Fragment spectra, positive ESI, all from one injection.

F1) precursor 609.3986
137.0957  0.03
141.0169  0.05
151.0754  1.00 (C9H11O2+)
152.0784  0.16
165.0910  0.11 (C10H13O2+)
166.0932  0.04
175.0754  0.42 (C11H11O2+)
176.0776  0.04
177.0911  0.04
191.1072  0.30 (C12H15O2+)
205.1201  0.16
216.0783  0.08
217.0860  0.29 (C13H13O3+)
218.0891  0.06
247.0967  0.18 (C14H15O4+)
291.0855  0.25 (C15H15O6+)
292.0880  0.06
415.3566  0.11 (C28H47O2+ loss of C6H10O7)
416.3586  0.05
433.3669  0.30 (C28H49O3+ loss of C6H8O6)
434.3680  0.09
435.3714  0.04
457.3684  0.07 (C30H49O3+ loss of C4H8O6)
498.3679  0.09
499.3766  0.08 (C32H51O4+ loss of C2H6O5)
500.3802  0.04
573.3757  0.08 (C34H53O7+ loss of 2 H2O)
574.3787  0.05
Call: Ion C34H57O9+, likely [M+H]+ of C34H56O9; structure open. Likely class: Prenol lipids. Retention 8.3 min.

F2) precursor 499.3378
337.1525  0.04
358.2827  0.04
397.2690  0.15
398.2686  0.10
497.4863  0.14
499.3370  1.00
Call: Ion formula probably C29H48NaO5+. This ion alone may not settle the call. Retention 9.1 min.

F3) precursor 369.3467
114.0910  0.37 (C6H12NO+)
130.0647  0.14
131.1175  0.21 (C6H15N2O+)
309.2331  0.05
310.3076  0.14
369.3467  1.00 (C22H45N2O2+ (precursor))
Call: Ion C22H45N2O2+, likely [M+H]+ of C22H44N2O2; structure open. Likely class: Carboximidic acids and derivatives. Retention 8.5 min.

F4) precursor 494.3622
133.0799  0.06
133.0978  0.09
135.1184  0.07
140.0702  0.07 (C7H10NO2+)
161.1303  0.12
165.0902  0.08 (C10H13O2+)
188.0662  0.11
193.1248  0.09
195.1408  0.12
205.1009  0.08
207.0992  0.09
207.1396  0.09
208.1028  0.09
215.1772  0.11
221.1519  0.13
248.1708  0.07
275.1992  0.11
322.3464  0.43 (C22H44N+ loss of C3H9O6P)
323.3488  0.20
339.2668  0.12 (C17H40O4P+ loss of C8H13NO2)
340.3571  0.18 (C22H46NO+ loss of C3H7O5P)
357.2780  0.92 (C24H37O2+ loss of CH16NO4P)
358.2806  0.19
420.3189  0.08
451.3167  0.10 (C23H48O6P+ loss of C2H5N)
476.3464  0.17
477.3375  0.07
494.3601  1.00 (C25H53NO6P+ (precursor))
Call: Probably LPE O-20:1, C25H52NO6P, as [M+H]+. This scan alone may not settle the call. Retention 9.1 min.

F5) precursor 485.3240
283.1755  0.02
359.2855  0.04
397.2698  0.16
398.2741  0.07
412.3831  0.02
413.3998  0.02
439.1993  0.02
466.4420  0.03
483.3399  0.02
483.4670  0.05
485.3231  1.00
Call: Ion formula C28H46NaO5+; adduct and structure open. This scan alone may not settle the call. Retention 8.6 min.

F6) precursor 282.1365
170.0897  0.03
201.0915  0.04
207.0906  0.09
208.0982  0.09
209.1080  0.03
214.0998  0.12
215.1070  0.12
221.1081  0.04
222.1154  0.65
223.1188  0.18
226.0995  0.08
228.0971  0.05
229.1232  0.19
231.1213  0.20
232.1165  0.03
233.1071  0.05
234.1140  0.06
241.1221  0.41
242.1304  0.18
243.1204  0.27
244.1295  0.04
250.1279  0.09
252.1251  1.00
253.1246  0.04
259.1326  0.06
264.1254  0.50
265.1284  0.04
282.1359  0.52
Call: Mass differences fit H2O to 264.1254, CH2O to 252.1251, C2H4O2 to 222.1154. Formula candidates: C13H21N3O2P+ 0.09. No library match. Retention 9.2 min.

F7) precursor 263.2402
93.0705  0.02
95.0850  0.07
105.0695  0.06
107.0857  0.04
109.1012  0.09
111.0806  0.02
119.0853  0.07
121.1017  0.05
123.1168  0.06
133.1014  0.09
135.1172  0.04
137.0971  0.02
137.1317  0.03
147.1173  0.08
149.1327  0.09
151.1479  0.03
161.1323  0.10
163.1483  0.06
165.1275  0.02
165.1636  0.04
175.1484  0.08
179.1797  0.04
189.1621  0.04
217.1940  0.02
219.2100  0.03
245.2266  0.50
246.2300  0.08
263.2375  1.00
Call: No formula scored well. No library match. Retention 8.9 min.

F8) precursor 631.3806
151.0750  0.08 (C9H11O2+)
152.0750  0.07
191.1024  0.06
199.0221  0.12 (C6H8NaO6+)
321.2364  0.06
333.2369  0.13
435.3680  0.09 (C24H51O6+ loss of C10H5NaO3)
455.3486  0.12 (C28H48NaO3+ loss of C6H8O6)
456.3505  0.04
631.3804  1.00 (C34H56NaO9+ (precursor))
Call: Ion C34H56NaO9+, likely [M+Na]+ of C34H56O9; structure open. Likely class: Prenol lipids. This ion alone may not settle the call. Retention 8.3 min.

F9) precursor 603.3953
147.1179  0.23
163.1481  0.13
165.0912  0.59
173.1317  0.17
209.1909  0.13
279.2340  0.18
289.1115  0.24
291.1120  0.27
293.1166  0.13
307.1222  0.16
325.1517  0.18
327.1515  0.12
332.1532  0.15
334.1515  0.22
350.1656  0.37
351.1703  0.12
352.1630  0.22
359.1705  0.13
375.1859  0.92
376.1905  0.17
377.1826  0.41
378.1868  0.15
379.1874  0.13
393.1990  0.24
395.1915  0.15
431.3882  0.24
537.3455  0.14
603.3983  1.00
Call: Small ions: 173.1317 C13H17+, 163.1481 C12H19+. No formula scored well. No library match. Retention 8.9 min.

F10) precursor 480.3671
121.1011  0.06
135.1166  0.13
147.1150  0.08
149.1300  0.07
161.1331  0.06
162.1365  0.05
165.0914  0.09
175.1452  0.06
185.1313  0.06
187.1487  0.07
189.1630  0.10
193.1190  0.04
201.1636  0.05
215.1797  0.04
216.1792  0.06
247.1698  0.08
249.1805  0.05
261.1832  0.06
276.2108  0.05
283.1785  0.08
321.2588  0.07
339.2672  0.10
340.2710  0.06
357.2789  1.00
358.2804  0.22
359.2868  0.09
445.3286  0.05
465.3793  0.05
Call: Ion formula probably C28H50NO5+. Some main peaks are unassigned, so the spectrum may be mixed. Retention 8.6 min.

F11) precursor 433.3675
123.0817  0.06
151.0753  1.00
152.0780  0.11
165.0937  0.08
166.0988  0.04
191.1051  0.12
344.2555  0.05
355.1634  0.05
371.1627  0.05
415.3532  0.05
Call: Formula candidates: C28H49O3+ 0.57. Top candidate: [M+H]+ of C28H48O3. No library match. Retention 8.3 min.

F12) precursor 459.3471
95.0855  0.07 (C7H11+)
107.0828  0.08
108.0845  0.05
109.1014  0.10 (C8H13+)
133.1031  0.09
135.1165  0.09 (C10H15+)
147.1193  0.11
149.1332  0.12 (C11H17+)
153.0872  0.08
163.1467  0.05
173.1290  0.05
175.1515  0.06
181.1245  0.10
187.1476  0.09 (C14H19+)
193.1235  0.06
201.1623  0.07
207.1382  0.11 (C13H19O2+)
215.1796  0.14 (C16H23+)
229.1953  0.05 (C17H25+)
247.1690  0.09 (C16H23O2+)
321.2600  0.10
339.2675  0.07 (C24H35O+ loss of C5H12O3)
344.2468  0.05
357.2775  1.00 (C24H37O2+ loss of C5H10O2)
358.2803  0.28
359.2807  0.08
456.3755  0.06
457.3011  0.05
Call: Ion formula probably C29H47O4+. Likely class: Steroids and steroid derivatives. Retention 9.1 min.

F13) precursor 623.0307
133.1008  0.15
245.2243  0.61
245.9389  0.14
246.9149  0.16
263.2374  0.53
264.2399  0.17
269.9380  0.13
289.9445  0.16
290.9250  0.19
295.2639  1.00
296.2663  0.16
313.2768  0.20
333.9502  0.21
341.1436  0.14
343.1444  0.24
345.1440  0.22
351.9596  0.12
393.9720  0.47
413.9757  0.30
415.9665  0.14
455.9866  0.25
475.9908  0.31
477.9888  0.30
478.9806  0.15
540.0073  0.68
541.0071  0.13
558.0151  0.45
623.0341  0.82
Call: Small ions: 133.1008 C10H13+. No formula scored well. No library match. Retention 8.9 min.

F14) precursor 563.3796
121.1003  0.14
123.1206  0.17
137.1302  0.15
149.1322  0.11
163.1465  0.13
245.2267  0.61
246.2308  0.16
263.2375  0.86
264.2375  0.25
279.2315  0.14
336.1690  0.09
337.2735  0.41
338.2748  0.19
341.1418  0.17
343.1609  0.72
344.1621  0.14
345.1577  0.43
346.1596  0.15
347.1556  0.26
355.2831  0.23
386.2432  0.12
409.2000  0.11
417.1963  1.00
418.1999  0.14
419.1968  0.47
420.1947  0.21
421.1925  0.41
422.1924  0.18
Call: Small ions: 149.1322 C11H17+, 121.1003 C9H13+. No formula scored well. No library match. Retention 8.7 min.

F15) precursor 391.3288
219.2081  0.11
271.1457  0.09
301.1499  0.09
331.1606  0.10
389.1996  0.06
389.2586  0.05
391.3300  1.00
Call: Ion formula C22H44N2NaO2+; adduct and structure open. This ion alone may not settle the call. Retention 8.5 min.

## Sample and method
Species: Homo sapiens
Mass spectrometer: maXis
Study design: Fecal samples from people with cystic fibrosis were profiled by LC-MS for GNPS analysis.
Material: feces
Clinical group: cystic fibrosis
Title: CF Fecal study
MassIVE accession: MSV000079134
